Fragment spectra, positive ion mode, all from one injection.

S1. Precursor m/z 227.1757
(100.1125,100) [C6H14N+]  (227.1752,55) [C12H23N2O2+ precursor]  (209.1651,31) [C12H21N2O+ (H2O lost)]  (123.0806,24) [C8H11O+]  (165.0911,18)  (101.1169,10)  (86.0971,10) [C5H12N+]  (109.0652,10) [C7H9O+]  (95.0497,8) [C6H7O+]  (114.0916,8) [C6H12NO+]  (155.0704,8)  (181.0519,8)  (151.0754,7)  (121.0666,7)
Assignment: Ion C12H23N2O2+, likely [M+H]+ of C12H22N2O2; structure open. Retention time: 1.3 min.
Ranked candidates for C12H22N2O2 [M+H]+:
  1,8-diazacyclotetradecane-2,7-dione, O=C1CCCCC(=O)NCCCCCCN1 0.36
  something else 0.64

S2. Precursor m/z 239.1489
(89.0602,100) [C4H9O2+]  (103.0757,61) [C5H11O2+]  (133.0860,47)  (195.1256,21)  (103.0394,17) [C4H7O3+]  (239.1522,10) [C10H23O6+ precursor]  (165.1123,9) [C7H17O4+ (C3H6O2 lost)]  (223.1202,8)  (99.0444,8) [C5H7O2+]  (95.0498,8) [C6H7O+]  (177.1148,7)  (181.0884,6)  (91.0557,6)  (90.0635,6)
Assignment: Ion C10H23O6+, likely [M+H]+ of C10H22O6; structure open. Retention time: 1.3 min.
Ranked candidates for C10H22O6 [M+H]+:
  pentaethylene glycol, OCCOCCOCCOCCOCCO 0.43
  something else 0.57

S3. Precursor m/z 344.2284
(87.0446,100) [C4H7O2+]  (175.0964,51) [C8H15O4+]  (102.0917,24)  (263.1491,18) [C12H23O6+ (C2H11NO2 lost)]  (89.0602,17) [C4H9O2+]  (131.0722,10)  (133.0876,9)  (123.1183,9)  (175.1215,8)  (302.1624,6)  (309.1590,6)  (86.0978,6)  (195.1237,5) [C8H19O5+]  (176.1022,5)
Assignment: Ion formula C14H34NO8+; adduct and structure open. A better scan would help confirm this. Retention time: 1.4 min.

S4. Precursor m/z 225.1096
(225.1095,100) [C10H18NaO4+ precursor]  (100.1125,35)  (103.0757,25) [C5H11O2+]  (209.1413,16)  (89.0602,14) [C4H9O2+]  (95.0496,12) [C6H7O+]  (209.1680,12)  (149.0961,9) [C10H13O+ (H5NaO3 lost)]  (109.0651,9) [C7H9O+]  (123.0807,9) [C8H11O+]  (207.1032,8)  (133.0860,8)  (207.1378,7)  (99.0456,7)
Assignment: Ion C10H18NaO4+, likely [M+Na]+ of C10H18O4; structure open. Retention time: 1.4 min.

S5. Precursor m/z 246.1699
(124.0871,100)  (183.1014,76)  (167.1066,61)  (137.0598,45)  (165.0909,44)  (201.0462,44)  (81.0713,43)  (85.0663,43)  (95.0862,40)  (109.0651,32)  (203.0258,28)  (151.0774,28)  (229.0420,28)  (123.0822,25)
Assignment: Best ion formula, uncertain: C12H24NO4+. Retention time: 1.4 min.

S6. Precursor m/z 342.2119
(103.0394,100) [C4H7O3+]  (297.1542,90) [C12H25O8+ (C2H7N lost)]  (89.0602,67) [C4H9O2+]  (133.0860,40)  (87.0446,37) [C4H7O2+]  (131.0704,26) [C6H11O3+]  (175.0965,24) [C8H15O4+]  (177.1121,24)  (181.0493,23) [C9H9O4+]  (298.1576,16)  (342.2118,16) [C14H32NO8+ precursor]  (269.1591,16) [C11H25O7+ (C3H7NO lost)]  (147.0652,15) [C6H11O4+]  (191.0913,14)
Assignment: [M+NH4]+ of C14H28O8; a weak lead is CCOC(=O)COCCOCCOCCOCCOCCO or something close to it. Retention time: 1.5 min.
Ranked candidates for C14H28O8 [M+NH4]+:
  CCOC(=O)COCCOCCOCCOCCOCCO 0.42
  something else 0.58

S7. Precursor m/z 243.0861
(155.0702,100) [C8H11O3+ (C3H4O3 lost)]  (181.0494,67) [C9H9O4+ (C2H6O2 lost)]  (140.0467,58) [C7H8O3+•]  (102.0917,37)  (137.1325,37)  (193.0495,30) [C10H9O4+ (CH6O2 lost)]  (207.0650,25) [C11H11O4+ (2 H2O lost)]  (165.0545,23) [C9H9O3+ (C2H6O3 lost)]  (225.0792,21)  (243.0854,19) [C11H15O6+ precursor]  (123.0442,18) [C7H7O2+]  (95.0506,17)  (137.0598,17) [C8H9O2+]  (195.0652,14) [C10H11O4+ (CH4O2 lost)]
Assignment: Tentatively 2,3-dihydroxy-1-(4-hydroxy-3,5-dimethoxyphenyl)propan-1-one, COc1cc(C(=O)C(O)CO)cc(OC)c1O (C11H14O6, [M+H]+). Retention time: 1.4 min.
Ranked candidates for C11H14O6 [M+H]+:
  2,3-dihydroxy-1-(4-hydroxy-3,5-dimethoxyphenyl)propan-1-one, COc1cc(C(=O)C(O)CO)cc(OC)c1O 0.55
  methyl 2-hydroxy-2-(4-hydroxy-3,5-dimethoxyphenyl)acetate, COC(=O)C(O)c1cc(OC)c(O)c(OC)c1 0.04
  syringylglycerol, COc1cc(C(=O)OCCO)cc(OC)c1O 0.03
  something else 0.38

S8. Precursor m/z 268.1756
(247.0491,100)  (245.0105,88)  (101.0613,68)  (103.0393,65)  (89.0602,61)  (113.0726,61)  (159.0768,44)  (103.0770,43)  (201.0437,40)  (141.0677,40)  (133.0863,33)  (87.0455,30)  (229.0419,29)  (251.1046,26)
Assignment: Best ion formula, uncertain: C11H26NO6+. A better scan would help confirm this. Much of the strong signal is not assigned to this ion. Retention time: 1.4 min.

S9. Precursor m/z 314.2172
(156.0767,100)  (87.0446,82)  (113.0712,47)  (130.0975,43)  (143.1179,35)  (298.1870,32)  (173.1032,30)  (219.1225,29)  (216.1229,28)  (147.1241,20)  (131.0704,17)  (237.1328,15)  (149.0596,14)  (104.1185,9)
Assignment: Best ion formula, uncertain: C13H32NO7+. The call may need more than this one scan. Retention time: 1.4 min.

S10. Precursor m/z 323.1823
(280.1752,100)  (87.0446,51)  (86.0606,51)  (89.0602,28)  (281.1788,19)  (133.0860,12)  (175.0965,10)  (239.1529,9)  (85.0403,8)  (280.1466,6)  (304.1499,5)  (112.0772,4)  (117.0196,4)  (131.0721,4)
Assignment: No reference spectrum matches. No formula scored well. By mass alone: 89.0602 C4H9O2+, 87.0446 C4H7O2+, 86.0606 C4H8NO+, 85.0403 C3H5N2O+. Commonly read as 89.0602 (polyethylene glycol unit), though other structures fit. Retention time: 1.5 min.

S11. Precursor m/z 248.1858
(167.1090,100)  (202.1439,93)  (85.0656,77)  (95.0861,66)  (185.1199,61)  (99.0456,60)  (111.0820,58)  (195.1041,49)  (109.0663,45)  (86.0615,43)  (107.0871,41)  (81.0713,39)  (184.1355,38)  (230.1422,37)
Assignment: Best ion formula, uncertain: C12H26NO4+. Much of the strong signal is not assigned to this ion. Retention time: 1.3 min.

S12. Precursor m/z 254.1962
(209.1382,100) [C9H21O5+ (C2H7N lost)]  (89.0602,56) [C4H9O2+]  (103.0757,44) [C5H11O2+]  (87.0445,39) [C4H7O2+]  (133.0860,38)  (239.1490,23)  (254.1958,21) [C11H28NO5+ precursor]  (103.0405,20)  (210.1450,13)  (95.0504,12)  (194.0898,10)  (95.0870,9)  (193.0867,9)  (99.0456,9)
Assignment: Best ion formula, uncertain: C11H28NO5+. Retention time: 1.3 min.

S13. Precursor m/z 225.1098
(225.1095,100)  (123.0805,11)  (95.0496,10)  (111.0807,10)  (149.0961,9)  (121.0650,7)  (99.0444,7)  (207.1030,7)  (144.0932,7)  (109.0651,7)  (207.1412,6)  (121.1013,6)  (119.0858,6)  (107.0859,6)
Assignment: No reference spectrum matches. No formula scored well. By mass alone: 111.0807 C7H11O+, 99.0444 C5H7O2+. Retention time: 1.5 min.

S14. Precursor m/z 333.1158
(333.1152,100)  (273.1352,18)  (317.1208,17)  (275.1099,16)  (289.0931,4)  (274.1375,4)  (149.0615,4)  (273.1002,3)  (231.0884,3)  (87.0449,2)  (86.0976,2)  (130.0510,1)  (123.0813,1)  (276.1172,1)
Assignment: Best ion formula, uncertain: C12H22NaO9+. A better scan would help confirm this. Retention time: 1.4 min.

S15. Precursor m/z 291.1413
(259.1150,100) [C10H20NaO6+ (CH4O lost)]  (291.1410,52) [C11H24NaO7+ precursor]  (139.0389,15) [C7H7O3+]  (260.1185,13)  (123.0442,8) [C7H7O2+]  (136.0757,7)  (165.0544,6)  (182.0811,5)  (86.0969,5)  (247.1072,4)
Assignment: Best ion formula, uncertain: C11H24NaO7+. Another ion of the same compound would help confirm this. Retention time: 1.4 min.

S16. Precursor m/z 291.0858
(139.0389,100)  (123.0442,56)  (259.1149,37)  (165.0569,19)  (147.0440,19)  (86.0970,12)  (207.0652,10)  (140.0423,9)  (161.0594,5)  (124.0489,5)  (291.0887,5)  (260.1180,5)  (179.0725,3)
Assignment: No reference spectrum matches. No formula scored well. By mass alone: 123.0442 C7H7O2+, 86.0970 C5H12N+. Retention time: 1.4 min.

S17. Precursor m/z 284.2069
(87.0446,100) [C4H7O2+]  (239.1487,58) [C10H23O6+ (C2H7N lost)]  (89.0602,36) [C4H9O2+]  (133.0860,32)  (219.1227,29)  (131.0702,18) [C6H11O3+]  (217.0159,15)  (237.1335,11)  (165.0546,7)  (177.1120,6)  (240.1559,5)  (263.0247,4)  (99.0454,4)  (103.0404,4)
Assignment: Best ion formula, uncertain: C12H30NO6+. Retention time: 1.3 min.
Ranked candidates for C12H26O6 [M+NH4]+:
  3,6,9,12,15-Pentaoxaheptadecan-1-ol, CCOCCOCCOCCOCCOCCO 0.18
  CCOC(COCCOCCOCCO)OCC (in silico) 0.03
  something else 0.79

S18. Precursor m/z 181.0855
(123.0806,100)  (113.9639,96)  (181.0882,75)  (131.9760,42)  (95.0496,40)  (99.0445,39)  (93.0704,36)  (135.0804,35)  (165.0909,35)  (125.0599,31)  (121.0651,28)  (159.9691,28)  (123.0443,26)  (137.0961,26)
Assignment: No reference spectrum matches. No formula scored well. Losses from the precursor: CO2 to 137.0961, CH2O2 to 135.0804, C2H4O2 to 121.0651. By mass alone: 137.0961 C9H13O+, 125.0599 C7H9O2+, 123.0806 C8H11O+, 123.0443 C7H7O2+, 121.0651 C8H9O+, 99.0445 C5H7O2+, 95.0496 C6H7O+, 93.0704 C7H9+. Retention time: 1.4 min.

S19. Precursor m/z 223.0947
(223.0939,100) [C10H16NaO4+ precursor]  (103.0757,38) [C5H11O2+]  (103.0393,15) [C4H7O3+]  (123.0806,7) [C8H11O+]  (144.0934,6)  (95.0506,6)  (149.0981,6)  (207.1028,6)  (177.0934,6)  (111.0820,5)  (121.0650,5) [C8H9O+]  (99.0445,5) [C5H7O2+]  (155.9747,5)  (165.0910,4) [C10H13O2+ (H3NaO2 lost)]
Assignment: Best ion formula, uncertain: C10H16NaO4+. A better scan would help confirm this. Retention time: 1.5 min.

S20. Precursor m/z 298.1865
(87.0446,100) [C4H7O2+]  (133.0876,64)  (239.1487,62) [C10H23O6+ (C2H5NO lost)]  (89.0602,57) [C4H9O2+]  (103.0394,43) [C4H7O3+]  (88.0399,41)  (253.1286,33) [C10H21O7+ (C2H7N lost)]  (113.0713,33)  (130.0977,24)  (143.1179,24)  (131.0703,22) [C6H11O3+]  (156.0789,16)  (207.1232,16) [C9H19O5+ (C3H9NO2 lost)]  (99.0455,14)
Assignment: Best ion formula, uncertain: C12H28NO7+. Retention time: 1.4 min.

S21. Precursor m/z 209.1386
(103.0757,100) [C5H11O2+]  (89.0602,63) [C4H9O2+]  (133.0860,23)  (149.0597,17)  (109.0664,12)  (151.0753,12)  (121.0650,9) [C8H9O+ (CH12O4 lost)]  (104.0790,8)  (209.1417,8)  (95.0496,8) [C6H7O+]  (99.0456,6)  (105.0338,6)  (153.0910,6)  (149.0980,6)
Assignment: Tentatively COCCOCCOCCOCCO (C9H20O5, [M+H]+). Retention time: 1.4 min.
Ranked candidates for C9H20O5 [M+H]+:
  COCCOCCOCCOCCO 0.54
  something else 0.46

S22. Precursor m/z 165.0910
(123.0806,100) [C8H11O+ (C2H2O lost)]  (84.9602,15)  (109.0651,11) [C7H9O+ (C3H4O lost)]  (124.0855,10)  (95.0859,9) [C7H11+ (C3H2O2 lost)]  (107.0858,7) [C8H11+ (C2H2O2 lost)]  (165.0908,7) [C10H13O2+ precursor]  (141.9787,6)  (93.0704,5) [C7H9+ (C3H4O2 lost)]  (121.0650,5) [C8H9O+ (C2H4O lost)]  (147.0803,5) [C10H11O+ (H2O lost)]  (119.0857,5) [C9H11+ (CH2O2 lost)]  (81.0704,5) [C6H9+ (C4H4O2 lost)]  (121.1028,4)
Assignment: Ion C10H13O2+, likely [M+H]+ of C10H12O2; structure open. Retention time: 1.4 min.

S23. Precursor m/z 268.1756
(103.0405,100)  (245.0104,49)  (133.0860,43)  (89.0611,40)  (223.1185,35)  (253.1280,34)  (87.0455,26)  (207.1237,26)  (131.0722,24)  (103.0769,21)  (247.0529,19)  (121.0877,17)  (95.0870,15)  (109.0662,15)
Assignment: Best ion formula, uncertain: C11H26NO6+. A better scan would help confirm this. Retention time: 1.3 min.

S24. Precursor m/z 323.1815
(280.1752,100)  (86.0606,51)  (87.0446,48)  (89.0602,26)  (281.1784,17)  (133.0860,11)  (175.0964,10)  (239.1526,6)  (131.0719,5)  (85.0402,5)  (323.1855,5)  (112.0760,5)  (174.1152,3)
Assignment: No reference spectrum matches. Ranked ion formulas (unconfirmed): C13H27N2O7+, score 0.32. Losses from the precursor: HNCO to 280.1752. By mass alone: 89.0602 C4H9O2+, 87.0446 C4H7O2+, 86.0606 C4H8NO+, 85.0402 C3H5N2O+. Commonly read as 89.0602 (polyethylene glycol unit), though other structures fit. Retention time: 1.4 min.

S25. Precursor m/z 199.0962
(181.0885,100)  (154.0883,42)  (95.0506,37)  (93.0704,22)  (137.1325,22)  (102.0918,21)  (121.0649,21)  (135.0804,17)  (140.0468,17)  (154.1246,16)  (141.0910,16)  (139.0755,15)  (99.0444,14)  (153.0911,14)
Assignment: Ion formula C10H15O4+; adduct and structure open. A better scan would help confirm this. Retention time: 1.3 min.

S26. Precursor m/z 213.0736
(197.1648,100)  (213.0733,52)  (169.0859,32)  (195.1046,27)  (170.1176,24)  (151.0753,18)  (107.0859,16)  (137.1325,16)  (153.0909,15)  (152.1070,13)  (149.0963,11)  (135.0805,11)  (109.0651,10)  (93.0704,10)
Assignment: Best ion formula, uncertain: C8H14NaO5+. Another ion of the same compound would help confirm this. Much of the strong signal is not assigned to this ion. Retention time: 1.4 min.

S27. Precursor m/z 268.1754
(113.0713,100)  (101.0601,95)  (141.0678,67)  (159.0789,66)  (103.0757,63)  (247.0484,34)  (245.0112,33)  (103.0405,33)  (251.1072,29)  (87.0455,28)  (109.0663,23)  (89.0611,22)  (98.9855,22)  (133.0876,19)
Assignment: Ion C11H26NO6+, likely [M+NH4]+ of C11H22O6; structure open. Much of the strong signal is not assigned to this ion. Retention time: 1.5 min.

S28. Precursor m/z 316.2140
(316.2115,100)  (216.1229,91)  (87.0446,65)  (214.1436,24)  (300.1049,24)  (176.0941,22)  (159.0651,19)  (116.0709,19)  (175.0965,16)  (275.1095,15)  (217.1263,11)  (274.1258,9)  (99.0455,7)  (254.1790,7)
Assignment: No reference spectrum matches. No formula scored well. By mass alone: 116.0709 C5H10NO2+, 87.0446 C4H7O2+. Retention time: 1.5 min.

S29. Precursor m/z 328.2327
(283.1749,100) [C12H27O7+ (C2H7N lost)]  (89.0602,81) [C4H9O2+]  (133.0860,65)  (177.1121,22)  (284.1782,18)  (328.2326,8) [C14H34NO7+ precursor]  (103.0394,5) [C4H7O3+]  (195.1228,5) [C8H19O5+]  (134.0893,5)  (90.0635,4)  (239.1487,4) [C10H23O6+ (C4H11NO lost)]
Assignment: Tentatively CCOCCOCCOCCOCCOCCOCCO (C14H30O7, [M+NH4]+). Likely class: Organooxygen compounds. Retention time: 1.6 min.
Ranked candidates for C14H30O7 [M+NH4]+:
  CCOCCOCCOCCOCCOCCOCCO 0.62
  something else 0.38

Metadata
Listed for the study as a whole: Homo sapiens, environmental samples
MS platform: Orbitrap (Q-Exactive)
Preparation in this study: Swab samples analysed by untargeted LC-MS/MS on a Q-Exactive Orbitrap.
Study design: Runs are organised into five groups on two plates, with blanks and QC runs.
Material: swab
MassIVE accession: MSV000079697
